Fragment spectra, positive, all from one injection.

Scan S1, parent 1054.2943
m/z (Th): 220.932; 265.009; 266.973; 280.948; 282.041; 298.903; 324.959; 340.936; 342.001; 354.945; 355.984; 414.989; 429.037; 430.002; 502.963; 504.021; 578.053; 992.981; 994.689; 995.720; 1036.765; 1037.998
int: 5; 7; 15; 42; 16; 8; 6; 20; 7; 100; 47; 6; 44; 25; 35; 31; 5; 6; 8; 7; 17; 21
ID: Reads as siloxane background ion. A better scan would help confirm this. Elutes at 25.2 min.

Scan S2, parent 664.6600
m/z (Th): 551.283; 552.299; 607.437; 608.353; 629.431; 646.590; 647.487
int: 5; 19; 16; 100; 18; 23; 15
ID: Tentative composition C43H86NO3+. A better scan would help confirm this. Much of the strong signal is not assigned to this ion. Elutes at 25.6 min.

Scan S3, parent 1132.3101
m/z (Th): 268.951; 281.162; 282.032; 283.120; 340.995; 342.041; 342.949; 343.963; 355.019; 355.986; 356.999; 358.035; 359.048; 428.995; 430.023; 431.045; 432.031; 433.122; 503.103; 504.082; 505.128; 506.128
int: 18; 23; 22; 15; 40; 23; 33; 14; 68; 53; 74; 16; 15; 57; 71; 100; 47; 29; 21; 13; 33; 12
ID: Reads as siloxane background ion. A better scan would help confirm this. Elutes at 25.5 min.

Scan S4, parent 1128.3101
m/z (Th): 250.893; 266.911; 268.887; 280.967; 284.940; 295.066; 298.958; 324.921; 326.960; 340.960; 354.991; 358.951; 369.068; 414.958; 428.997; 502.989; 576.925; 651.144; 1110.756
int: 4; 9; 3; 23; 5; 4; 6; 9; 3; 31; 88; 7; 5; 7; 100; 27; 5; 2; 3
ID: Reads as siloxane background ion. A better scan would help confirm this. Elutes at 25.5 min.

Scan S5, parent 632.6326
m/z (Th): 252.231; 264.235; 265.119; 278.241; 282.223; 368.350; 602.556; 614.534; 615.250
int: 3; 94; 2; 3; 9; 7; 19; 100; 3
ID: The ion is C42H82NO2+. A better scan would help confirm this. Much of the strong signal is not assigned to this ion. Elutes at 25.2 min.

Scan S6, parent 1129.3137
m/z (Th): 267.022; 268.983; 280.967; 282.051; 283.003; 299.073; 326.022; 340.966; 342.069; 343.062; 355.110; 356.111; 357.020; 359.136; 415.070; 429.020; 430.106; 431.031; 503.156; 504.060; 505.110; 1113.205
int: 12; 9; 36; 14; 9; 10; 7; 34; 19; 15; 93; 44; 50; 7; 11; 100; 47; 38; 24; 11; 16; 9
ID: Reads as siloxane background ion. A better scan would help confirm this. Elutes at 25.5 min.

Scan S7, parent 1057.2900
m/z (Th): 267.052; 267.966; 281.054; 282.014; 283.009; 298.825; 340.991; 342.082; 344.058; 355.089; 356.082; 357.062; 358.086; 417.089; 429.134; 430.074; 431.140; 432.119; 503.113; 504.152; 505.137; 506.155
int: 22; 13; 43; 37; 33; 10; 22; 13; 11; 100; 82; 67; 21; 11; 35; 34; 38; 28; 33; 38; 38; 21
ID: Reads as siloxane background ion. A better scan would help confirm this. Elutes at 25.1 min.

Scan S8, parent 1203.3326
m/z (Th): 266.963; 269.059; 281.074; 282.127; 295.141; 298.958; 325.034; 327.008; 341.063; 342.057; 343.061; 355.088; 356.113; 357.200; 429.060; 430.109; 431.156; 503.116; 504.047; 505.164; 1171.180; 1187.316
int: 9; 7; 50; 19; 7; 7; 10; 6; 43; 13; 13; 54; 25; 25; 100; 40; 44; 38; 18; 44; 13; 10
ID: Reads as siloxane background ion. A better scan would help confirm this. Elutes at 25.8 min.

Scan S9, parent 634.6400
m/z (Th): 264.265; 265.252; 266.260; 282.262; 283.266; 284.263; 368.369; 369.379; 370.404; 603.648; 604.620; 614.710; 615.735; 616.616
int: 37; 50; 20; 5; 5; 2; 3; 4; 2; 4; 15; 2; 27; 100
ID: Tentatively the lipid Cer 42:1;O2 (C42H83NO3, [M+H-H2O]+). What was isolated is the M+2 isotope of that ion. Elutes at 25.2 min.

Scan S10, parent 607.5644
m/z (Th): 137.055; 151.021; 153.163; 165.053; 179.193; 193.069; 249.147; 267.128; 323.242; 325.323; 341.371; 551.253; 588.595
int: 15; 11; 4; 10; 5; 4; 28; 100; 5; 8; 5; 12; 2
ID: The ion is C39H75O4+. A better scan would help confirm this. Elutes at 25.0 min.

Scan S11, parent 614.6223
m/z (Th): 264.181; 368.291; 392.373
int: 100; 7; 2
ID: Tentative composition C42H80NO+. This ion alone may not settle the call. Much of the strong signal is not assigned to this ion. Elutes at 25.3 min.

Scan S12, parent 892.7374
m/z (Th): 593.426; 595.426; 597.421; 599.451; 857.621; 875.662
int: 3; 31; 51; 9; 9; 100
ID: Tentative composition C57H98NO6+. A better scan would help confirm this. Much of the strong signal is not assigned to this ion. Elutes at 25.9 min.

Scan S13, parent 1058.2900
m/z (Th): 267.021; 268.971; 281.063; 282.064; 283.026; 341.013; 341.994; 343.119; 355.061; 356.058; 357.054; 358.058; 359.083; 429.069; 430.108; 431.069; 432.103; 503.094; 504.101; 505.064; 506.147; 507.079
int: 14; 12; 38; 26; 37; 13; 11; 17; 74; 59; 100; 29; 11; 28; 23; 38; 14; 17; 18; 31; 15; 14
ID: Reads as siloxane background ion. A better scan would help confirm this. Elutes at 24.9 min.

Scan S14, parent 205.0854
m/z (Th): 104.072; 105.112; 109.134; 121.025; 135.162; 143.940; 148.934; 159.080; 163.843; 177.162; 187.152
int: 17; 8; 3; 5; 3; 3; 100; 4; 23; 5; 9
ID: Tentative composition C12H13O3+. A better scan would help confirm this. Much of the strong signal is not assigned to this ion. Elutes at 24.9 min.

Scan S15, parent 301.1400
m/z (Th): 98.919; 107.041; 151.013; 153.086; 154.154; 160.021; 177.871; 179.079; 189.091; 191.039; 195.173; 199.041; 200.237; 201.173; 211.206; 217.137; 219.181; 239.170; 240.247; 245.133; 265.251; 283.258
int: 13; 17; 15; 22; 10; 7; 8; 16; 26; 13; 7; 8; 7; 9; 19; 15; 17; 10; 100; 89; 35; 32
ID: Tentative composition C16H22NaO4+. A better scan would help confirm this. Elutes at 25.2 min.

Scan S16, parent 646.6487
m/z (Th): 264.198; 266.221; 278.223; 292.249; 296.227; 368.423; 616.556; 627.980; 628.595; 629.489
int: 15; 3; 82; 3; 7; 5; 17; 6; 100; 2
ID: The ion is C43H84NO2+. A better scan would help confirm this. Much of the strong signal is not assigned to this ion. Elutes at 25.5 min.

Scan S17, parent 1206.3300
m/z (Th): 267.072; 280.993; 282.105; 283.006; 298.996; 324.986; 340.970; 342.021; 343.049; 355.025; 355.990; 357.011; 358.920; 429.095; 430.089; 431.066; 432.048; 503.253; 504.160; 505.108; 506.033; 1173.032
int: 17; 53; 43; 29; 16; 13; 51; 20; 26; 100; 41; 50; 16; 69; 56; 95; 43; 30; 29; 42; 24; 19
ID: Reads as siloxane background ion. A better scan would help confirm this. Elutes at 25.7 min.

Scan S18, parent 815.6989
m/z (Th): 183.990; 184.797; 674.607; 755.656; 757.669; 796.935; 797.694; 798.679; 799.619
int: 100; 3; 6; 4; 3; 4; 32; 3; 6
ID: Tentative composition C47H96N2O6P+. A better scan would help confirm this. Much of the strong signal is not assigned to this ion. Elutes at 24.8 min.

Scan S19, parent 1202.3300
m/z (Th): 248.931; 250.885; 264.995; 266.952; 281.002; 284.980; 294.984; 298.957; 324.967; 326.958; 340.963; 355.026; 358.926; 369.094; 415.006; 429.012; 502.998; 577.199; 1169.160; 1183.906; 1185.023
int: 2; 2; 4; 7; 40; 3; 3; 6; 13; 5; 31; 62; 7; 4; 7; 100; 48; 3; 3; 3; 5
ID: Reads as siloxane background ion. A better scan would help confirm this. Elutes at 25.7 min.

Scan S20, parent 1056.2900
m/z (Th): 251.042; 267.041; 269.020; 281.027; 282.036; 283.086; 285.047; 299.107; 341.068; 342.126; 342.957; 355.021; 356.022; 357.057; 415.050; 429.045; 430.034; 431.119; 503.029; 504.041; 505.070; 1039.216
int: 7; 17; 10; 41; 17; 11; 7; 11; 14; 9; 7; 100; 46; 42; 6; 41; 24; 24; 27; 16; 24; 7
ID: Reads as siloxane background ion. A better scan would help confirm this. Elutes at 24.9 min.

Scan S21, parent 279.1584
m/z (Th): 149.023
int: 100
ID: Likely formula C16H22O4 ([M+H]+, ion C16H23O4+). Likely class: Benzene and substituted derivatives. Elutes at 25.5 min.
Candidates for C16H22O4 [M+H]+, with the chance of each: 27% Dibutyl phthalate, CCCCOC(=O)c1ccccc1C(=O)OCCCC | 6% Diisobutyl phthalate, CC(C)COC(=O)c1ccccc1C(=O)OCC(C)C | 5% Octyl hydrogen phthalate, CCCCCCCCOC(=O)c1ccccc1C(=O)O | 62% something else
Assigned peaks: 149.023 = C8H5O3+ (C8H18O lost)

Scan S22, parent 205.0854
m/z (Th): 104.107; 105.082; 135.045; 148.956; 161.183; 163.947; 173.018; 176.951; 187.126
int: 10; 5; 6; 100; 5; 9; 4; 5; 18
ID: The ion is C12H13O3+. A better scan would help confirm this. Much of the strong signal is not assigned to this ion. Elutes at 25.3 min.

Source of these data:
Organism or sample type: Homo sapiens
Acquired on: LTQ Velos ETD
This injection: clinical group: undiagnosed disease network participant (proband or relative); method: LC-MS/MS lipidomics positive mode; material: blood plasma
Dataset: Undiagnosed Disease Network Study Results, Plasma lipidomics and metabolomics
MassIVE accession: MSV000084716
